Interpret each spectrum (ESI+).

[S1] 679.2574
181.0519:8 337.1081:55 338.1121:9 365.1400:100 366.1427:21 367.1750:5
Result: Ion formula probably C38H40NaO10+. This ion alone may not settle the call. Estimated probability 0.57. Observed at 197 s.
Fragment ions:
  181.0519: C9H9O4+

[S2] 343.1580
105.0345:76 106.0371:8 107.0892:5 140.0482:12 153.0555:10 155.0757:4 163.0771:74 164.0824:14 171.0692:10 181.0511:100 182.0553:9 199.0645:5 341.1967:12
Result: Ion formula probably C20H23O5+. Estimated probability 0.70. Observed at 196 s.
Candidates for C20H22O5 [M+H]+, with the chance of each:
  Di(propylene glycol) dibenzoate, CC(COCC(C)OC(=O)c1ccccc1)OC(=O)c1ccccc1 (13%)
  2-(2-benzoyloxypropoxy)propyl benzoate, CC(COC(=O)c1ccccc1)OCC(C)OC(=O)c1ccccc1 (7%)
  not listed (80%)
Fragment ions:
  181.0511: C9H9O4+
  163.0771: C10H11O2+
  153.0555: C8H9O3+
  105.0345: C7H5O+

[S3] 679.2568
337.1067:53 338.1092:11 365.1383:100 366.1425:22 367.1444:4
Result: Formula candidates: C33H43O15+ (score 0.32, explains 100%); C31H44NaO15+ (score 0.10, explains 100%). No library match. Observed at 176 s.

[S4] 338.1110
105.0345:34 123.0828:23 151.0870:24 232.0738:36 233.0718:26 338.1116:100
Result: Ion formula probably C18H18NaO5+. What was isolated is the M+1 isotope of that ion. Observed at 191 s.

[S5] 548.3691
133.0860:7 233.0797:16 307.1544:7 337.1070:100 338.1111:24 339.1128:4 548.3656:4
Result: Ion formula probably C24H54NO12+. This scan alone may not settle the call. Some main peaks are unassigned, so the spectrum may be mixed. Observed at 195 s.

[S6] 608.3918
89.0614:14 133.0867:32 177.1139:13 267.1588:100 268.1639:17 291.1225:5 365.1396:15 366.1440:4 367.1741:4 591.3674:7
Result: [M+NH4]+ of C26H54O14, probably HO-PEG13-OH, OCCOCCOCCOCCOCCOCCOCCOCCOCCOCCOCCOCCOCCO. This scan alone may not settle the call. Estimated probability 0.85. Observed at 204 s.
Candidates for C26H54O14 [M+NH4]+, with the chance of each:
  HO-PEG13-OH, OCCOCCOCCOCCOCCOCCOCCOCCOCCOCCOCCOCCOCCO (85%)
  not listed (15%)
Fragment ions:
  291.1225: C16H19O5+
  267.1588: C15H23O4+
  177.1139: C8H17O4+
  133.0867: C6H13O3+
  89.0614: C4H9O2+

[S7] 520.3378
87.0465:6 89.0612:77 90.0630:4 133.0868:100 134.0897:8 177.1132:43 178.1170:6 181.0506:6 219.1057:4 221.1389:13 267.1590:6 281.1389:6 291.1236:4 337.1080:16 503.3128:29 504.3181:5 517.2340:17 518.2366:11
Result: [M+NH4]+ of C22H46O12, probably undecaethylene glycol, OCCOCCOCCOCCOCCOCCOCCOCCOCCOCCOCCO. Class: Organooxygen compounds. Estimated probability 0.83. Observed at 192 s.
Candidates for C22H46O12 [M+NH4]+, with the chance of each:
  undecaethylene glycol, OCCOCCOCCOCCOCCOCCOCCOCCOCCOCCOCCO (83%)
  not listed (17%)
Fragment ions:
  503.3128: C22H47O12+ (loss of NH3)
  281.1389: C15H21O5+
  267.1590: C15H23O4+
  221.1389: C10H21O5+
  181.0506: C9H9O4+
  177.1132: C8H17O4+
  133.0868: C6H13O3+
  89.0612: C4H9O2+

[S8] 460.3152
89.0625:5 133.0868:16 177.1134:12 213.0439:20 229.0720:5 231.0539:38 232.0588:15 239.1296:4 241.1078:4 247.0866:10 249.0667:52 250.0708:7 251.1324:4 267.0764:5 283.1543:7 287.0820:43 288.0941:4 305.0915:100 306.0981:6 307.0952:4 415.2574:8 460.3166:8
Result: Ion formula probably C20H46NO10+. This scan alone may not settle the call. Some main peaks are unassigned, so the spectrum may be mixed. Observed at 180 s.

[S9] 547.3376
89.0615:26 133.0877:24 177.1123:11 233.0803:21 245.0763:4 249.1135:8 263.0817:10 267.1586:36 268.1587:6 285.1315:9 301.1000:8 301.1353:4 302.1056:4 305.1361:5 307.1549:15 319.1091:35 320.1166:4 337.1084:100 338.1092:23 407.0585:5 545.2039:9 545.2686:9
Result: The ion is C24H51O13+. Some main peaks are unassigned, so the spectrum may be mixed. Observed at 200 s.

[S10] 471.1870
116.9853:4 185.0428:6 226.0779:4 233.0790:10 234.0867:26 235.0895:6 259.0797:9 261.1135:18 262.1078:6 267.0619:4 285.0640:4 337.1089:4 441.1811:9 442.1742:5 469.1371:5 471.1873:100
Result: Ion C20H32NaO11+, likely [M+Na]+ of C20H32O11; structure open. This scan alone may not settle the call. Estimated probability 0.87. Observed at 170 s.
Candidates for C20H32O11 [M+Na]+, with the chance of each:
  COc1cc(OC(CO)COC2OC(CO)C(O)C(O)C2O)c(OC)cc1CCCO (25%)
  COc1cc(CCCO)cc(OC)c1OC(CO)COC1OC(CO)C(O)C(O)C1O (in silico) (11%)
  not listed (64%)
Fragment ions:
  471.1873: C20H32NaO11+ (precursor)
  285.0640: C12H13O8+

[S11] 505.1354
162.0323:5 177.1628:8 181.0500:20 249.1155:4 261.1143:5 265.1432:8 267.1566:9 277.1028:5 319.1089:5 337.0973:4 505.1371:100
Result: [M+Na]+ of C22H26O12; a weak lead is 4-Hydroxy-2-methoxyphenol 1-O-(6-O-syringoyl)glucoside, COc1cc(O)ccc1OC1OC(COC(=O)c2cc(OC)c(O)c(OC)c2)C(O)C(O)C1O or something close to it. Class: Tannins. This scan alone may not settle the call. Estimated probability 0.51. Observed at 198 s.
Candidates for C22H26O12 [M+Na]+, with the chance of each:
  COc1cc(OC2OC(COC(=O)c3cc(OC)c(O)c(OC)c3)C(O)C(O)C2O)ccc1O (22%)
  4-Hydroxy-2-methoxyphenol 1-O-(6-O-syringoyl)glucoside, COc1cc(O)ccc1OC1OC(COC(=O)c2cc(OC)c(O)c(OC)c2)C(O)C(O)C1O (20%)
  not listed (58%)
Fragment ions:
  505.1371: C22H26NaO12+ (precursor)
  261.1143: C15H17O4+
  249.1155: C14H17O4+
  181.0500: C9H9O4+

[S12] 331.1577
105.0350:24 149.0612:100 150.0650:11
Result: Ion C19H23O5+, likely [M+H]+ of C19H22O5; structure open. This scan alone may not settle the call. Estimated probability 0.86. Observed at 198 s.
Fragment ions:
  149.0612: C9H9O2+
  105.0350: C7H5O+

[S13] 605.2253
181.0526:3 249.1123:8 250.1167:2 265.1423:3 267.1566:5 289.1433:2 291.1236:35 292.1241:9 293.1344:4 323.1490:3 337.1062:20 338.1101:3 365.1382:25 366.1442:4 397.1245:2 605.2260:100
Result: Ion formula probably C28H38NaO13+. Estimated probability 0.51. Observed at 189 s.
Candidates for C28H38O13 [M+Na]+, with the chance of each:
  Lyoniresinol 9'-glucoside, COc1cc(C2c3c(cc(OC)c(O)c3OC)CC(CO)C2COC2OC(CO)C(O)C(O)C2O)cc(OC)c1O (21%)
  not listed (79%)
Fragment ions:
  605.2260: C28H38NaO13+ (precursor)
  397.1245: C20H22NaO7+
  337.1062: C18H18NaO5+

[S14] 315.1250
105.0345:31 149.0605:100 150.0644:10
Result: Likely Diethylene glycol dibenzoate, O=C(OCCOCCOC(=O)c1ccccc1)c1ccccc1 or a close isomer (C18H18O5, [M+H]+). Estimated probability 0.89. Observed at 191 s.
Candidates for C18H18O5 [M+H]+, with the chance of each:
  Diethylene glycol dibenzoate, O=C(OCCOCCOC(=O)c1ccccc1)c1ccccc1 (48%)
  not listed (52%)
Fragment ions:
  149.0605: C9H9O2+
  105.0345: C7H5O+

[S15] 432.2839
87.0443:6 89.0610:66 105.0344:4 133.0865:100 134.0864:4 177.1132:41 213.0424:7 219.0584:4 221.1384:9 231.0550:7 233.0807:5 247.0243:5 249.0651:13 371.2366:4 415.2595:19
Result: [M+NH4]+ of C18H38O10, probably Nonaethylene glycol, OCCOCCOCCOCCOCCOCCOCCOCCOCCO. Class: Organooxygen compounds. Estimated probability 0.88. Observed at 179 s.
Candidates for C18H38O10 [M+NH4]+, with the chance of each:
  Nonaethylene glycol, OCCOCCOCCOCCOCCOCCOCCOCCOCCO (88%)
  not listed (12%)
Fragment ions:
  415.2595: C18H39O10+ (loss of NH3)
  221.1384: C10H21O5+
  177.1132: C8H17O4+
  133.0865: C6H13O3+
  105.0344: C7H5O+
  89.0610: C4H9O2+
  87.0443: C4H7O2+

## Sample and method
Source: Homo sapiens
MS platform: maXis
Preparation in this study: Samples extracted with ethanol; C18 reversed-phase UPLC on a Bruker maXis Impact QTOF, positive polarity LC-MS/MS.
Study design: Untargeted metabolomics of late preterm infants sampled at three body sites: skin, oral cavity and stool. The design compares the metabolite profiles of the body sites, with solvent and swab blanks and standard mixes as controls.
Run details: method: C18 RP-UPLC maXis Impact positive mode; material: skin swab; clinical group: healthy late preterm infant
MassIVE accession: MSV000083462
